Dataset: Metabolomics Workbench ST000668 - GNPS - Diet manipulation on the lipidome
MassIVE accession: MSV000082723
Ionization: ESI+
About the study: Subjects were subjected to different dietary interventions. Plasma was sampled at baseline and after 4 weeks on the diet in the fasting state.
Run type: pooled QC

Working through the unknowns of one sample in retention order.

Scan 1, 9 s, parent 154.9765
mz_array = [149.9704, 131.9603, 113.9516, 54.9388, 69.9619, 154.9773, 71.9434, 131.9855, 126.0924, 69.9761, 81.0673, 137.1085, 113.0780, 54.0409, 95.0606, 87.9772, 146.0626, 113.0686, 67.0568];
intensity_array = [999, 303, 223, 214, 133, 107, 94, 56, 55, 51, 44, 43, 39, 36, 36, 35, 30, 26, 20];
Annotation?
Likely inorganic or metal-containing ion.

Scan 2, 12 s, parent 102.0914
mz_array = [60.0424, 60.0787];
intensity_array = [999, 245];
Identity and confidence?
Ion formula probably C5H12NO+. Some main peaks are unassigned, so the spectrum may be mixed.

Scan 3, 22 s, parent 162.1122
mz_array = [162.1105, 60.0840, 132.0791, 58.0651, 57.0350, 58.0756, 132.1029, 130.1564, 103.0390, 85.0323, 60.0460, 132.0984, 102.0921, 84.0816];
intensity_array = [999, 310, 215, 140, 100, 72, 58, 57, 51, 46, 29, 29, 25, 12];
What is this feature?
Precursor loses CH2O to 132.1029, C3H9N to 103.0390. Low-mass fragments fit 103.0390 C4H7O3+, 102.0921 C5H12NO+, 58.0651 C3H8N+.

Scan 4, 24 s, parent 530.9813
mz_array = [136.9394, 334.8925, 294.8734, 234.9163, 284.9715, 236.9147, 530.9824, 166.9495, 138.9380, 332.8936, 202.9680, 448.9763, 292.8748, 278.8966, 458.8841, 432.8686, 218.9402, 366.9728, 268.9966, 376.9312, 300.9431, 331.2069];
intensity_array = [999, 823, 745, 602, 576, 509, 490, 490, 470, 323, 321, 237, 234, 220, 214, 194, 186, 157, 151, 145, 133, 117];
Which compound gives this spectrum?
Likely inorganic or metal-containing ion.

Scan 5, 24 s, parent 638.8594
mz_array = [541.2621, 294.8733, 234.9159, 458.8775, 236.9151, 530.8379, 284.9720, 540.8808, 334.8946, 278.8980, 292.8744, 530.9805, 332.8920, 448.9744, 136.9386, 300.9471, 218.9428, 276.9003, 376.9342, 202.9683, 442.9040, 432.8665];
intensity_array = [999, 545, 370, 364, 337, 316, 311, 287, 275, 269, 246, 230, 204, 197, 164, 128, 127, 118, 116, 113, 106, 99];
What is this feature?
Likely inorganic or metal-containing ion.

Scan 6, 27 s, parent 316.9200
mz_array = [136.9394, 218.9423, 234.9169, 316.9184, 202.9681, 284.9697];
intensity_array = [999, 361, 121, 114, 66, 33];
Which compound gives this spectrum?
Reads as salt cluster ion (C4H9O8PNaK2+).

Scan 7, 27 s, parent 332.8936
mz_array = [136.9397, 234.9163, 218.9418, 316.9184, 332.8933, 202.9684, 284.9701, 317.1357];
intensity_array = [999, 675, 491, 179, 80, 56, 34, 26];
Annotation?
Likely inorganic or metal-containing ion.

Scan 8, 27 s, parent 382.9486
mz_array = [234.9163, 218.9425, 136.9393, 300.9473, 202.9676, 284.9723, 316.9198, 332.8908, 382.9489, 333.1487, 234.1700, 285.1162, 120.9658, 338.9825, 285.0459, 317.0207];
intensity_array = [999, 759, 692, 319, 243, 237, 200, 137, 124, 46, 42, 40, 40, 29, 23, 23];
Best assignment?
Likely inorganic or metal-containing ion.

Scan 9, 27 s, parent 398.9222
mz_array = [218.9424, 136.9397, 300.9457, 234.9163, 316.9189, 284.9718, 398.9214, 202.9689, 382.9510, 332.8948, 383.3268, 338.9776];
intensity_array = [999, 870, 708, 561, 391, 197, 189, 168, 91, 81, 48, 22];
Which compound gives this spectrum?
Likely inorganic or metal-containing ion.

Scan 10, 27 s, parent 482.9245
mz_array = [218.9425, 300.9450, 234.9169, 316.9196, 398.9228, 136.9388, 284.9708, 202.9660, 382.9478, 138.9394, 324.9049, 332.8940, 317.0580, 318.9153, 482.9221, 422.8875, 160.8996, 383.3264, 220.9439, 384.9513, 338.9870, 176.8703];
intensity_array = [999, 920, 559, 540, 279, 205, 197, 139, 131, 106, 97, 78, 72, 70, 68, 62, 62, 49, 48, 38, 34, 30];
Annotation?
Likely inorganic or metal-containing ion.

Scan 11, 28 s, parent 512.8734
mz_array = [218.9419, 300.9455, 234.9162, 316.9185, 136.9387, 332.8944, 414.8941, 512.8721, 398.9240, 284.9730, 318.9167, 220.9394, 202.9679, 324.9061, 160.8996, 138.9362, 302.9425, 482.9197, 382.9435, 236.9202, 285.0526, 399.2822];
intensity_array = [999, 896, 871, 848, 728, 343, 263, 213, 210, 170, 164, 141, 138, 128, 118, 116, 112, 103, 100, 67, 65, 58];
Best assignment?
Likely inorganic or metal-containing ion.

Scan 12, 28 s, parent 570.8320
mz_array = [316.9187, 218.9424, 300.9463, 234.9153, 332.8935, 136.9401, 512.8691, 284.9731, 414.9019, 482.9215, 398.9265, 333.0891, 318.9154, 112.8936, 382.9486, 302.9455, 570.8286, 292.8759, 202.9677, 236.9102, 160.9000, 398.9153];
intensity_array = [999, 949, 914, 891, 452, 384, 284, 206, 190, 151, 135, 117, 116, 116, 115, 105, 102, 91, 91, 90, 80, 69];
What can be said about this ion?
Likely inorganic or metal-containing ion.

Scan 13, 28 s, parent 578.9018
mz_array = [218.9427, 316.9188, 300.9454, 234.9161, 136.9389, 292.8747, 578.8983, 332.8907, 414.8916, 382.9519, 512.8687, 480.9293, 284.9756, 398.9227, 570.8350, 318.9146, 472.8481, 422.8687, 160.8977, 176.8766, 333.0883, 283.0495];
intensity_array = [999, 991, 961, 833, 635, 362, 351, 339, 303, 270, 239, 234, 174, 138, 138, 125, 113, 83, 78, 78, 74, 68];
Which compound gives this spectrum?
Likely inorganic or metal-containing ion.

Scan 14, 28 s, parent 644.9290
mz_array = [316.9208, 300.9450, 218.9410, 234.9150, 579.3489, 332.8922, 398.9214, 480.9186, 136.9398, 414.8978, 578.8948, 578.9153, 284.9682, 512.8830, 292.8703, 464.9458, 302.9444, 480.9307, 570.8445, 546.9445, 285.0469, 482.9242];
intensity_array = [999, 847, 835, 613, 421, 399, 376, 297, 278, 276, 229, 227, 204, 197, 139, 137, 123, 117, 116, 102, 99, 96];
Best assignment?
Likely inorganic or metal-containing ion.

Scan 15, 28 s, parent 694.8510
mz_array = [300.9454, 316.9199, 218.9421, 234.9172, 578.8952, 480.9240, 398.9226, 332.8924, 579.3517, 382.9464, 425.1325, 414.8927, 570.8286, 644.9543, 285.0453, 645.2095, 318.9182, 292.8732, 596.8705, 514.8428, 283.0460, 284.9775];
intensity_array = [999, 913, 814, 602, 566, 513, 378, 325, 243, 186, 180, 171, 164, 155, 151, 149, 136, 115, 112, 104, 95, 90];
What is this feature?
Likely inorganic or metal-containing ion.

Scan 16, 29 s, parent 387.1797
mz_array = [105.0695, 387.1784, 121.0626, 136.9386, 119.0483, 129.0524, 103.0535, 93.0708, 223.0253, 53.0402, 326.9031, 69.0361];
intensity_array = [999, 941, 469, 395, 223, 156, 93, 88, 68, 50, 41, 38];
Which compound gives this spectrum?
Tentatively Cc1ccc(C2OC3COC(c4ccc(C)cc4)OC3C(C(O)CO)O2)cc1 (C22H26O6, [M+H]+). This scan alone may not settle the call.
Ranked candidates for C22H26O6 [M+H]+: Cc1ccc(C2OC3COC(c4ccc(C)cc4)OC3C(C(O)CO)O2)cc1, p=0.56; Cc1ccc(COC2OC3COC(c4ccc(C)cc4)OC3C(O)C2O)cc1, p=0.04; none of these, p=0.40

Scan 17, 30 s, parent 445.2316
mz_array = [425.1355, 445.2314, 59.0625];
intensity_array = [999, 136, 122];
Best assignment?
Ion formula C24H33N2O6+; adduct and structure open. This ion alone may not settle the call. Some main peaks are unassigned, so the spectrum may be mixed.

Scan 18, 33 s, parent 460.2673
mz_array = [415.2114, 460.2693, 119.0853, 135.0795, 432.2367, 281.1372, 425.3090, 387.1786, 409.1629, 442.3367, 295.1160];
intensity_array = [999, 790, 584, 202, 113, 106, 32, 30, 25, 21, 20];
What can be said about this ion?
Assigned ions: 432.2367 C24H34NO6+, 415.2114 C24H31O6+, 135.0795 C9H11O+, 119.0853 C9H11+. Ion formula probably C26H38NO6+.

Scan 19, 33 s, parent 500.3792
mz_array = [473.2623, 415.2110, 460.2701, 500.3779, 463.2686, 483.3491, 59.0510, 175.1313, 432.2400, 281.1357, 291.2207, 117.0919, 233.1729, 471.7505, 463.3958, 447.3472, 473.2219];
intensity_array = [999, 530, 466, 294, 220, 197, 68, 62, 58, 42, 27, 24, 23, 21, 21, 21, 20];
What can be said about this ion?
Ion formula probably C24H54NO9+. Some main peaks are unassigned, so the spectrum may be mixed.

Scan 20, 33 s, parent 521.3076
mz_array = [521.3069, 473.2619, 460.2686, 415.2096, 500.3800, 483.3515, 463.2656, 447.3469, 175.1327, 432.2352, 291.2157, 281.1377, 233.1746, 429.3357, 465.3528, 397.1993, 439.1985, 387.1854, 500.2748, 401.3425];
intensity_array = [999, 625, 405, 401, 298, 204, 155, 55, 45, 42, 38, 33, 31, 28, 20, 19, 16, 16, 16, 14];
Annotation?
Ion formula probably C24H50KO9+. This ion alone may not settle the call. Some main peaks are unassigned, so the spectrum may be mixed.

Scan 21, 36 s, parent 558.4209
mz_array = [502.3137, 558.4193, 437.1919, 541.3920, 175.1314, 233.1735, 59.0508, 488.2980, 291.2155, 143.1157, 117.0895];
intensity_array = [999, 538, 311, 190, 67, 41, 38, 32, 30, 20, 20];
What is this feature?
Fragments: 541.3920 C27H57O10+, 233.1735 C12H25O4+, 175.1314 C9H19O3+. Ion formula probably C27H60NO10+. Some main peaks are unassigned, so the spectrum may be mixed.

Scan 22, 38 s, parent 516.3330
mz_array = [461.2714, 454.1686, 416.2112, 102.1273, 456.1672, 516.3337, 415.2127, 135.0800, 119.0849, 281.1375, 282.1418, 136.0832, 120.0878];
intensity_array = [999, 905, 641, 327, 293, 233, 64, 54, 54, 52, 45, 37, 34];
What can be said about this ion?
Low-mass fragments fit 119.0849 C9H11+, 102.1273 C6H16N+.
